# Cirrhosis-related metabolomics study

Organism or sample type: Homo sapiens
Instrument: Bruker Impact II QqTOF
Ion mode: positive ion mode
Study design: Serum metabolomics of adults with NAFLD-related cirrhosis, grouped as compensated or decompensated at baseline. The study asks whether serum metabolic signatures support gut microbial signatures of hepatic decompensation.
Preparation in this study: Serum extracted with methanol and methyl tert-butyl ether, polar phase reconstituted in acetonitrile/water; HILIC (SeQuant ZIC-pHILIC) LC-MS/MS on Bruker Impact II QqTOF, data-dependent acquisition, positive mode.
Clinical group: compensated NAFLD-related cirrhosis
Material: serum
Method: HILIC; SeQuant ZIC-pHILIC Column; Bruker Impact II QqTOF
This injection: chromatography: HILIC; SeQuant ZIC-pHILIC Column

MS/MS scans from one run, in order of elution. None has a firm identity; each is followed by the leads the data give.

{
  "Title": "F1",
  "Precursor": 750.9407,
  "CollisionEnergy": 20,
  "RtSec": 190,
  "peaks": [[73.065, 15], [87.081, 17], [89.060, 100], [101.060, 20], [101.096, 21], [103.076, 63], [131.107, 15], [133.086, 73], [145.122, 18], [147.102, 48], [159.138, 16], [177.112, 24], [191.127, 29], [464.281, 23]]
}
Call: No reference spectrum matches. No formula scored well. Small ions: 89.060 C4H9O2+. The spectrum may be mixed.

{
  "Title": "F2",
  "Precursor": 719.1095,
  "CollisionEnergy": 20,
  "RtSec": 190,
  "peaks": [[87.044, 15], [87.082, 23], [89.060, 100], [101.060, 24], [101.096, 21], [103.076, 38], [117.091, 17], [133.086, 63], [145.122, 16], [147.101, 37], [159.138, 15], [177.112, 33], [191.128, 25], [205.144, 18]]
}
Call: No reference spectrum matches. Formula candidates: C31H27O20+ (score 0.43, explains 100%); C28H31O20S+ (score 0.16, explains 100%). Small ions: 89.060 C4H9O2+, 87.044 C4H7O2+. The spectrum may be mixed.

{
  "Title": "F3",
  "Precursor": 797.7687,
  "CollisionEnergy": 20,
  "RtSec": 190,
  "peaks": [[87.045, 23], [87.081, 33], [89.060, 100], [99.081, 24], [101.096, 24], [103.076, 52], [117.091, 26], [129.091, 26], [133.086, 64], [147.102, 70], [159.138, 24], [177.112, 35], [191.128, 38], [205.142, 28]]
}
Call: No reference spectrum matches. No formula scored well. Small ions: 89.060 C4H9O2+, 87.045 C4H7O2+. The spectrum may be mixed.

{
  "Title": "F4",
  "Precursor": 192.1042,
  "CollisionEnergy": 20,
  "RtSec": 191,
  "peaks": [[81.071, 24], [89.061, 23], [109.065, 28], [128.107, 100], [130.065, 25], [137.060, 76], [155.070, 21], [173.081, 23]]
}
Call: Tentative composition C8H16NO4+. The selected precursor is its M+2 isotope peak.

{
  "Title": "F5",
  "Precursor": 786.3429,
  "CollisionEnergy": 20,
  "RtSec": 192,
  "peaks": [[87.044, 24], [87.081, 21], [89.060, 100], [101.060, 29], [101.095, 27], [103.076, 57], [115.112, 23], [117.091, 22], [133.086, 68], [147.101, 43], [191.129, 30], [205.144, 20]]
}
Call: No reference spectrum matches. No formula scored well. Small ions: 89.060 C4H9O2+, 87.044 C4H7O2+. The spectrum may be mixed.

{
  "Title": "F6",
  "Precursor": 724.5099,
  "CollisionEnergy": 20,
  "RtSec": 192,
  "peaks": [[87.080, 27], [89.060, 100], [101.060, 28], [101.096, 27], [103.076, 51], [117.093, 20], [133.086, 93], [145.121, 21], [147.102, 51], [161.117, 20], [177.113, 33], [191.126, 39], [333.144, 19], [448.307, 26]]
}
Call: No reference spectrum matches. Formula candidates: C38H75ClNO9+ (score 0.08, explains 100%). Small ions: 89.060 C4H9O2+. The spectrum may be mixed.

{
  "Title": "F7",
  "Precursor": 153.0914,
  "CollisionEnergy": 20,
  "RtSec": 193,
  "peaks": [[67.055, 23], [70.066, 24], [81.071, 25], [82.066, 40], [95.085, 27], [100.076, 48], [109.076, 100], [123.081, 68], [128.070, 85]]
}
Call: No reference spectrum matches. No formula scored well. Neutral losses: CH2O to 123.081. Small ions: 82.066 C5H8N+, 81.071 C6H9+.

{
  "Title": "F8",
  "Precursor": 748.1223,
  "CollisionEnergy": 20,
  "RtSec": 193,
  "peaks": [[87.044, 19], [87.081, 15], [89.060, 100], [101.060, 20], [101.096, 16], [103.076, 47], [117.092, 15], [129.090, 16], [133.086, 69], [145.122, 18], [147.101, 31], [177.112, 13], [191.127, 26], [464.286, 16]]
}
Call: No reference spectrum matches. Formula candidates: C28H30NO23+ (score 0.08, explains 94%). Small ions: 89.060 C4H9O2+, 87.044 C4H7O2+. The spectrum may be mixed.

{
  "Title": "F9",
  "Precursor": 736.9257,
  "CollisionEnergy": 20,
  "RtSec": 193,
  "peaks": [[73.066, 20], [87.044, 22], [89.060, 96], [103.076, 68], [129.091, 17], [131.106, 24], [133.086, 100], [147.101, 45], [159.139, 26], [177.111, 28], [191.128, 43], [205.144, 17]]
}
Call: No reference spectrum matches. No formula scored well. Small ions: 89.060 C4H9O2+, 87.044 C4H7O2+. The spectrum may be mixed.

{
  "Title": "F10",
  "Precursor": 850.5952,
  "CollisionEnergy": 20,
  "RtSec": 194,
  "peaks": [[87.081, 16, "C5H11O+"], [89.060, 38], [101.097, 13, "C6H13O+"], [103.076, 26, "C5H11O2+"], [133.086, 32], [147.102, 20, "C7H15O3+"], [159.139, 13, "C9H19O2+"], [177.110, 18], [191.128, 19, "C9H19O4+"], [575.503, 100, "C37H67O4+"], [576.506, 42], [577.519, 53, "C37H69O4+"], [578.525, 14], [835.543, 13]]
}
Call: Tentative composition C48H85NO9P+. The call may need more than this one scan. The spectrum may be mixed.

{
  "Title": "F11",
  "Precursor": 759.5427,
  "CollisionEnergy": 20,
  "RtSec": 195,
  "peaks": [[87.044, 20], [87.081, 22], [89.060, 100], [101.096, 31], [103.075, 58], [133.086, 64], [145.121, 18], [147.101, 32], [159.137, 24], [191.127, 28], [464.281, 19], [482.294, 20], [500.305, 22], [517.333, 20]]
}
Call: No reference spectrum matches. No formula scored well. Small ions: 89.060 C4H9O2+, 87.044 C4H7O2+. The spectrum may be mixed.

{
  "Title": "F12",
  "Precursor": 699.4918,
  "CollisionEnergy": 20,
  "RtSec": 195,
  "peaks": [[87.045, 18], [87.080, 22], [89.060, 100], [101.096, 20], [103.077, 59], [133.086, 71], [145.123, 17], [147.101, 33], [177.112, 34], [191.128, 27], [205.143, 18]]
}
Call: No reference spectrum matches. Formula candidates: C39H72O8P+ (score 0.30, explains 100%); C35H71O13+ (score 0.13, explains 100%). Small ions: 89.060 C4H9O2+, 87.045 C4H7O2+. The spectrum may be mixed.

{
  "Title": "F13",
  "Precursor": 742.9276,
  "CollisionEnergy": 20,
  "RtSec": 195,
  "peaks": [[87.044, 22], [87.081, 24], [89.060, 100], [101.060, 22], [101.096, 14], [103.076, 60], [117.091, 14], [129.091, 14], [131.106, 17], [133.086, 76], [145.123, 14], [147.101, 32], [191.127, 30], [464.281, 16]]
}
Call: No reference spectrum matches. No formula scored well. Small ions: 89.060 C4H9O2+, 87.044 C4H7O2+. The spectrum may be mixed.

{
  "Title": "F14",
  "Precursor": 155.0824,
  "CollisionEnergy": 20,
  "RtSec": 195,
  "peaks": [[81.070, 18, "C6H9+ loss of CH2N2O2"], [82.065, 42, "C5H8N+ loss of C2H3NO2"], [83.050, 18, "C5H7O+ loss of C2H4N2O"], [100.076, 30, "C5H10NO+ loss of C2HNO"], [109.076, 100, "C6H9N2+ loss of CH2O2"], [111.045, 25, "C6H7O2+ loss of CH4N2"], [128.071, 65, "C6H10NO2+ loss of HCN"]]
}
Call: [M+H]+ of C7H10N2O2; best candidate, uncertain: 1-(cyanomethyl)pyrrolidine-2-carboxylic acid, N#CCN1CCCC1C(=O)O. This scan alone may not settle the call. The spectrum may be mixed.
Ranked candidates for C7H10N2O2 [M+H]+: 1-(cyanomethyl)pyrrolidine-2-carboxylic acid, N#CCN1CCCC1C(=O)O 0.66; none of these 0.34

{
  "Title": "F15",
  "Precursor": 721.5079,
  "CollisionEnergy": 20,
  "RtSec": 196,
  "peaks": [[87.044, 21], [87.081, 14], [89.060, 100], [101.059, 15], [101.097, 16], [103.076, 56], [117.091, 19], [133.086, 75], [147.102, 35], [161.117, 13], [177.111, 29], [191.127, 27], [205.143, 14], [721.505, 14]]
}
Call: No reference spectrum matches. Formula candidates: C38H73O12+ (score 0.29, explains 100%). Small ions: 89.060 C4H9O2+, 87.044 C4H7O2+. The spectrum may be mixed.

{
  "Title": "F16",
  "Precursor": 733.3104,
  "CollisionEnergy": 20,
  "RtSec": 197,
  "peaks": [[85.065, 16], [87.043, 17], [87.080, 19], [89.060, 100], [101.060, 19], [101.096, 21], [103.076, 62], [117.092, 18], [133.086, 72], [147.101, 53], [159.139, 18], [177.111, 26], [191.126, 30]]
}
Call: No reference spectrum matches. No formula scored well. Small ions: 89.060 C4H9O2+, 87.043 C4H7O2+. The spectrum may be mixed.

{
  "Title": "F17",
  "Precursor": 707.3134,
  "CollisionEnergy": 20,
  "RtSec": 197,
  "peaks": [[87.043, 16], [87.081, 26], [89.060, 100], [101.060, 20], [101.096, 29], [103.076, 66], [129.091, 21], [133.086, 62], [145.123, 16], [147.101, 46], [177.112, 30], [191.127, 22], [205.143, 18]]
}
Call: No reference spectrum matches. Formula candidates: C32H51O17+ (score 0.30, explains 100%). Small ions: 89.060 C4H9O2+, 87.043 C4H7O2+. The spectrum may be mixed.

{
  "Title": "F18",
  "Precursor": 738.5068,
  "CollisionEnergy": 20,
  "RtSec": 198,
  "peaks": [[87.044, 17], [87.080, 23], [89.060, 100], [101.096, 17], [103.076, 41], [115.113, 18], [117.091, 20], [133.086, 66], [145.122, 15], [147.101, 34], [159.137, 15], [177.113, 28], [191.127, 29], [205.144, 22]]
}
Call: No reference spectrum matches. No formula scored well. Small ions: 89.060 C4H9O2+, 87.044 C4H7O2+. The spectrum may be mixed.

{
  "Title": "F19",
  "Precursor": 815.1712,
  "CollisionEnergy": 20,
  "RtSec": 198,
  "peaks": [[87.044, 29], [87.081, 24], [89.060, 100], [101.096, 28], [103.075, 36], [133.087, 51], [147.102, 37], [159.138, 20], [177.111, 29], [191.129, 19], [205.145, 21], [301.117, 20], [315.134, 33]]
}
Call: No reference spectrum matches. No formula scored well. Small ions: 89.060 C4H9O2+, 87.044 C4H7O2+. The spectrum may be mixed.

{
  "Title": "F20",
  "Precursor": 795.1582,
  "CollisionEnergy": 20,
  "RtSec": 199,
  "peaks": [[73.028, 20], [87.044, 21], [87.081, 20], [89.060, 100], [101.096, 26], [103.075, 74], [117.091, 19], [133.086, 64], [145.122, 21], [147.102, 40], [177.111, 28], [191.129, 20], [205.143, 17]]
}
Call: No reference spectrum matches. No formula scored well. Small ions: 89.060 C4H9O2+, 87.044 C4H7O2+, 73.028 C3H5O2+. The spectrum may be mixed.

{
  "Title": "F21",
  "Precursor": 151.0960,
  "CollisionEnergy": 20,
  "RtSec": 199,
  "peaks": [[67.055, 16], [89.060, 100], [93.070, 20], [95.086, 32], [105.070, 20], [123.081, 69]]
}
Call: [M+H]+ of C6H14O4, probably Triethylene glycol, OCCOCCOCCO. Some main peaks are unassigned, so the spectrum may be mixed.

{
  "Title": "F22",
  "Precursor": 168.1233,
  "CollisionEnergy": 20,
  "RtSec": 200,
  "peaks": [[79.054, 6, "C6H7+ loss of H11NO4"], [81.071, 4], [89.060, 100, "C4H9O2+ from *CCOCCO"], [95.085, 14], [97.064, 5, "C6H9O+ loss of H9NO3"], [105.070, 4], [123.080, 15], [133.086, 7, "C6H13O3+ loss of H2O + NH3"], [151.096, 24, "C6H15O4+ loss of NH3"]]
}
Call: [M+NH4]+ of C6H14O4, probably Triethylene glycol, OCCOCCOCCO.
Ranked candidates for C6H14O4 [M+NH4]+: Triethylene glycol, OCCOCCOCCO 0.78; none of these 0.22

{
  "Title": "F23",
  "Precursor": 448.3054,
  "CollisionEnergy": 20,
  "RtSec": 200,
  "peaks": [[227.127, 12, "C12H19O4+"], [229.143, 39, "C12H21O4+"], [257.173, 21, "C14H25O4+"], [309.257, 33, "C23H33+"], [310.261, 9], [337.252, 17, "C24H33O+"], [355.263, 38, "C24H35O2+ loss of C2H7NO3"], [373.274, 12, "C24H37O3+ loss of C2H5NO2"], [411.239, 16], [415.233, 15], [429.249, 10], [430.295, 15, "C26H40NO4+ loss of H2O"], [448.307, 100, "C26H42NO5+ (precursor)"]]
}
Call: The ion is C26H42NO5+. Likely class: Steroids and steroid derivatives. This scan alone may not settle the call.
Ranked candidates for C26H43NO6 [M+H-H2O]+: glycocholic acid, CC(CCC(=O)NCC(=O)O)C1CCC2C3C(O)CC4CC(O)CCC4(C)C3CC(O)C12C 0.12; none of these 0.88

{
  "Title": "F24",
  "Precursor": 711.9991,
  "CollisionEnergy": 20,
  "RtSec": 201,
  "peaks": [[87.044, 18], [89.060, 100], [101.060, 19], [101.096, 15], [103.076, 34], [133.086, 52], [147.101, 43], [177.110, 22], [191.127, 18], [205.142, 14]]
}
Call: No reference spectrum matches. No formula scored well. Small ions: 89.060 C4H9O2+, 87.044 C4H7O2+. The spectrum may be mixed.

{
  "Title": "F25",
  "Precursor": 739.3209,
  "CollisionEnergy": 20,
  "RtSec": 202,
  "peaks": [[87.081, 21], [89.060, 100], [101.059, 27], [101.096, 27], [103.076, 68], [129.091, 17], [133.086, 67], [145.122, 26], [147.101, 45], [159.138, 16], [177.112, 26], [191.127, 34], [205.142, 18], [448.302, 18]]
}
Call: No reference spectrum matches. Formula candidates: C36H51O16+ (score 0.11, explains 100%). Small ions: 89.060 C4H9O2+. The spectrum may be mixed.

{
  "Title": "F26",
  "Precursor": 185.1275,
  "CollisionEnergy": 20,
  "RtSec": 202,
  "peaks": [[70.065, 2], [81.071, 2], [95.086, 4, "C7H11+ loss of C2H6N2O2"], [98.060, 24, "C5H8NO+ loss of C4H9NO"], [99.064, 1], [100.076, 7, "C5H10NO+ loss of C4H7NO"], [123.081, 8, "C8H11O+ loss of CH6N2O"], [125.107, 14, "C7H13N2+ loss of C2H4O2"], [126.091, 100, "C7H12NO+ from *CCCN1CCCC1=O"], [127.095, 8], [143.118, 15, "C7H15N2O+ loss of C2H2O"], [144.121, 2], [151.075, 2], [185.129, 9, "C9H17N2O2+ (precursor)"]]
}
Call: [M+H]+ of C9H16N2O2, probably N-[3-(2-oxopyrrolidin-1-yl)propyl]acetamide, CC(=O)NCCCN1CCCC1=O.
Ranked candidates for C9H16N2O2 [M+H]+: N-[3-(2-oxopyrrolidin-1-yl)propyl]acetamide, CC(=O)NCCCN1CCCC1=O 0.76; none of these 0.24

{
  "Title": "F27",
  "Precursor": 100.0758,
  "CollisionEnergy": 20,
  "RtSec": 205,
  "peaks": [[72.081, 2, "C4H10N+ loss of CO"], [82.066, 5, "C5H8N+ loss of H2O"], [100.076, 100, "C5H10NO+ (precursor)"]]
}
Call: The ion is C5H10NO+.

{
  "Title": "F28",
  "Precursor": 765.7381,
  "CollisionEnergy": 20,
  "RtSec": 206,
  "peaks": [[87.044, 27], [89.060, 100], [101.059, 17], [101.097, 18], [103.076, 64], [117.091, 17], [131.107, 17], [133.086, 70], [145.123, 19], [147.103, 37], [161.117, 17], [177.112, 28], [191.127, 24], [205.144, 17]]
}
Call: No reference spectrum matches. No formula scored well. Small ions: 89.060 C4H9O2+, 87.044 C4H7O2+. The spectrum may be mixed.

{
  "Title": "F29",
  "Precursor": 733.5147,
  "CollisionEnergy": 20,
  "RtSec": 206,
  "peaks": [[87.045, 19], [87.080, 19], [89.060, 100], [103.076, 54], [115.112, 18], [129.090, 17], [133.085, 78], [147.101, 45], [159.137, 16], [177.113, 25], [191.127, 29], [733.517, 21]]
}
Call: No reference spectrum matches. No formula scored well. Small ions: 89.060 C4H9O2+, 87.045 C4H7O2+. The spectrum may be mixed.
